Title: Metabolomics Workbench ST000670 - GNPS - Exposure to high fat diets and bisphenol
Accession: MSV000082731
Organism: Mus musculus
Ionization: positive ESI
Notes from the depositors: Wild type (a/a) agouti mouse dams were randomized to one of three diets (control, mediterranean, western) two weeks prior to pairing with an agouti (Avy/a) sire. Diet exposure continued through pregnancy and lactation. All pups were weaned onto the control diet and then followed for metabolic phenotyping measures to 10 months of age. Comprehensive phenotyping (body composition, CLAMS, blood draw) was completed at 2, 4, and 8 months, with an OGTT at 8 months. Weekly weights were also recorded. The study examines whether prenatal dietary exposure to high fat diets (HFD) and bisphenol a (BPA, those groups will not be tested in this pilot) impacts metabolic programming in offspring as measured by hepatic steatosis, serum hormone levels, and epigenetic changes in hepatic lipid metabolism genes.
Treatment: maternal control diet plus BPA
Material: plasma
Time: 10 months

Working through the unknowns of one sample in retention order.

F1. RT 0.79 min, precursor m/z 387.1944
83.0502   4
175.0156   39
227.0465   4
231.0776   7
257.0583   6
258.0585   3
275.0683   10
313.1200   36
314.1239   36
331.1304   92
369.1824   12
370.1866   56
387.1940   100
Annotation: Mass differences fit H2O to 369.1824, C4H8 to 331.1304.

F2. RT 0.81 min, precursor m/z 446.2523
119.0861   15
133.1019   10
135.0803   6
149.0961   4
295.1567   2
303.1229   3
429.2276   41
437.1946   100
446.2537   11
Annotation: Mass differences fit NH3 to 429.2276. Fragments with one fitting formula: 133.1019 C10H13+, 119.0861 C9H11+.

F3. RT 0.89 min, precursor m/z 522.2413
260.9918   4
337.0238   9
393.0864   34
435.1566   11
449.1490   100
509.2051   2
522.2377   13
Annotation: Ranked ion formulas (unconfirmed): C27H37N3NaO4S+ (score 0.08, explains 95%).

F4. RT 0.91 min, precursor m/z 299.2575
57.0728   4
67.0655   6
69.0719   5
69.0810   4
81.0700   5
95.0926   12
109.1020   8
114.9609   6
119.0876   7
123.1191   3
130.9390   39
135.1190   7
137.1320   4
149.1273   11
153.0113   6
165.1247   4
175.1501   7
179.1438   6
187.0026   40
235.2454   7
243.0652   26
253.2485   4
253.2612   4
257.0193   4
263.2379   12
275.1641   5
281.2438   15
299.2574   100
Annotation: Best ion formula, uncertain: C18H35O3+.

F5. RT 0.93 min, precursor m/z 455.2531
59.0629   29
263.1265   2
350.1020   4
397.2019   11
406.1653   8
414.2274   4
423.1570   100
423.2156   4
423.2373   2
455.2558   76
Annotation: Best ion formula, uncertain: C26H35N2O5+. Another ion of the same compound would help confirm this.

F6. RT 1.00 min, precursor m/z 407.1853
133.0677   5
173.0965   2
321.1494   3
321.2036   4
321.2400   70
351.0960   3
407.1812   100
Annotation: Best ion formula, uncertain: C23H28NaO5+. Another ion of the same compound would help confirm this.

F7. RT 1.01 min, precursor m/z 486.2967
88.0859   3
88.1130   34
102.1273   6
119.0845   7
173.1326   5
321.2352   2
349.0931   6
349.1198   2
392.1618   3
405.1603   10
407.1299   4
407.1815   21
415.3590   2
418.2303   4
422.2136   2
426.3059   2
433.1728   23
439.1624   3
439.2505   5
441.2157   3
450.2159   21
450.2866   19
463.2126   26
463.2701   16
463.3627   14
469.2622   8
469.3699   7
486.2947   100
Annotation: Fragments with one fitting formula: 173.1326 C13H17+, 102.1273 C6H16N+, 88.1130 C5H14N+, 88.0859 C3H10N3+.

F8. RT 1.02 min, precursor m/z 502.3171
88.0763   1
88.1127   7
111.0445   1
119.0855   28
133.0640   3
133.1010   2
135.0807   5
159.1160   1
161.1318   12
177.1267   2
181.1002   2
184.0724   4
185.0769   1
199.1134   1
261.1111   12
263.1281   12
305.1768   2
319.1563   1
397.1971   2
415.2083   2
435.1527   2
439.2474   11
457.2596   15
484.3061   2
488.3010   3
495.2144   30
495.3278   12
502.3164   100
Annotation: Mass differences fit C2H7N to 457.2596. Fragments with one fitting formula: 133.1010 C10H13+, 119.0855 C9H11+, 88.1127 C5H14N+.

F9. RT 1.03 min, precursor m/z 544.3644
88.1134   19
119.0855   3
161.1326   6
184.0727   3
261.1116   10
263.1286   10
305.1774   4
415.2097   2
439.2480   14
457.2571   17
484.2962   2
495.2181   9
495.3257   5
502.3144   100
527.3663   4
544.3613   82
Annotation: Fragments with one fitting formula: 161.1326 C12H17+, 88.1134 C5H14N+.

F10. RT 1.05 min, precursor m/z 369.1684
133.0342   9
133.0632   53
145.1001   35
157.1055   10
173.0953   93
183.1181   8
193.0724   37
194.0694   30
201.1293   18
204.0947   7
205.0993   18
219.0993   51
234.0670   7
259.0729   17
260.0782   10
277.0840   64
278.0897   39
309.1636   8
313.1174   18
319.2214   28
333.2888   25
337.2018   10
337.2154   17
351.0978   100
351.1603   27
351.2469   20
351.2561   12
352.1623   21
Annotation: Best ion formula, uncertain: C20H26NaO5+. A better scan would help confirm this.

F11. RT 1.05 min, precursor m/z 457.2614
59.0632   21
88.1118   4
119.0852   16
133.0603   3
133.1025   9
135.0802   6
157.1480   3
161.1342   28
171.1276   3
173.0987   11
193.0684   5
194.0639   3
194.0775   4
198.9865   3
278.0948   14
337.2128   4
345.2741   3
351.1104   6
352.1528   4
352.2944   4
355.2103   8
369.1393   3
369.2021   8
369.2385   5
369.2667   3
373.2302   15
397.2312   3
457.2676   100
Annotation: Fragments with one fitting formula: 133.1025 C10H13+, 119.0852 C9H11+, 88.1118 C5H14N+.

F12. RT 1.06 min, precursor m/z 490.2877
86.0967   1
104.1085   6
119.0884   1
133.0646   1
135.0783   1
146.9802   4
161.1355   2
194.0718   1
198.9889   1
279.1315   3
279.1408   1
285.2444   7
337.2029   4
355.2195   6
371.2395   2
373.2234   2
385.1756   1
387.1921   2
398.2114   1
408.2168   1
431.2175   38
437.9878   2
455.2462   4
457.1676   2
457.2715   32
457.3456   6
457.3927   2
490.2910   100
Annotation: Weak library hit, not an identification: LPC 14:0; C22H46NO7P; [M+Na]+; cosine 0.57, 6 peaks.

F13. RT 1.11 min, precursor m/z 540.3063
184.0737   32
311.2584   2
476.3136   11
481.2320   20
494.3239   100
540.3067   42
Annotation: Best ion formula, uncertain: C26H48NNaO7P+. A better scan would help confirm this.

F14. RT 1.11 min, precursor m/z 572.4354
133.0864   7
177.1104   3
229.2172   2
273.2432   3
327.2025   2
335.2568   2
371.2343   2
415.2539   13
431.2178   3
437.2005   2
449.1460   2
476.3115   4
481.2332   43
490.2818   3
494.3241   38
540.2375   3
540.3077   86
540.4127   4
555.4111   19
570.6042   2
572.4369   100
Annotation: Best ion formula, uncertain: C28H62NO10+. A better scan would help confirm this. Much of the strong signal is not assigned to this ion.

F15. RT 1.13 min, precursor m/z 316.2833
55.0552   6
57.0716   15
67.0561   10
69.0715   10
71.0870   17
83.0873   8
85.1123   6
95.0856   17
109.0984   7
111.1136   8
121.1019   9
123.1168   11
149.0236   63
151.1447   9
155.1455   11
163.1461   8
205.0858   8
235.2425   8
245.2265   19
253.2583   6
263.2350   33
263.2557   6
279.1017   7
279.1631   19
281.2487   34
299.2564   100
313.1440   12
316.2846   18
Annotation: Mass differences fit NH3 to 299.2564. Fragments with one fitting formula: 95.0856 C7H11+, 55.0552 C4H7+.

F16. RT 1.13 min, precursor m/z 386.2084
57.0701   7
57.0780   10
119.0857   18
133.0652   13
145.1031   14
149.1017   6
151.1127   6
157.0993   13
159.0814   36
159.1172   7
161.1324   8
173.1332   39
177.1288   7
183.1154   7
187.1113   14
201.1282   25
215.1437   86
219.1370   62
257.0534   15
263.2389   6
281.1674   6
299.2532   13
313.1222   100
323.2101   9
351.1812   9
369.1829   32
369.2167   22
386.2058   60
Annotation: Best ion formula, uncertain: C21H28N3O4+. A better scan would help confirm this. (p = 0.76).
Peak assignments: m/z 57.0701 C4H9+; m/z 119.0857 C9H11+; m/z 133.0652 C9H9O+; m/z 151.1127 C10H15O+; m/z 159.0814 C11H11O+; m/z 159.1172 C12H15+; m/z 161.1324 C12H17+; m/z 173.1332 C13H17+; m/z 177.1288 C12H17O+; m/z 187.1113 C13H15O+; m/z 201.1282 C14H17O+; m/z 215.1437 C15H19O+; m/z 369.1829 C21H25N2O4+ (NH3 lost); m/z 386.2058 precursor

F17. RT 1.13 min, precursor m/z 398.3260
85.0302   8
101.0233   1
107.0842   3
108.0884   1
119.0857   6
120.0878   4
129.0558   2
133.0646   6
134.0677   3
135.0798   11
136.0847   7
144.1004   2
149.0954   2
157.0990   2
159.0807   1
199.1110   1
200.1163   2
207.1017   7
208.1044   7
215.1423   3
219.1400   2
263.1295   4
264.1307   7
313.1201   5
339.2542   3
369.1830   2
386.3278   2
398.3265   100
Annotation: Best ion formula, uncertain: C23H44NO4+.

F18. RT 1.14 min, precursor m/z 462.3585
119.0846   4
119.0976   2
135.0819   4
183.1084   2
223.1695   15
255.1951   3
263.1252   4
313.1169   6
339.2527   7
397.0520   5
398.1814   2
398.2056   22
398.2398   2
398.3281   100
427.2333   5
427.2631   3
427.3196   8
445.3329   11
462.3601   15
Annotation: Mass differences fit NH3 to 445.3329. Ranked ion formulas (unconfirmed): C28H48NO4+ (score 0.88, explains 50%). Assuming C28H48NO4+: fragment formulas: 445.3329 C28H45O4+, 427.3196 C28H43O3+, 398.3281 C23H44NO4+, 339.2527 C20H35O4+, 223.1695 C14H23O2+, 119.0846 C9H11+.

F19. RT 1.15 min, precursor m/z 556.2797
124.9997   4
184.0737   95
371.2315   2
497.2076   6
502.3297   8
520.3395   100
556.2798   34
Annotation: Best ion formula, uncertain: C26H48KNO7P+. Another ion of the same compound would help confirm this.
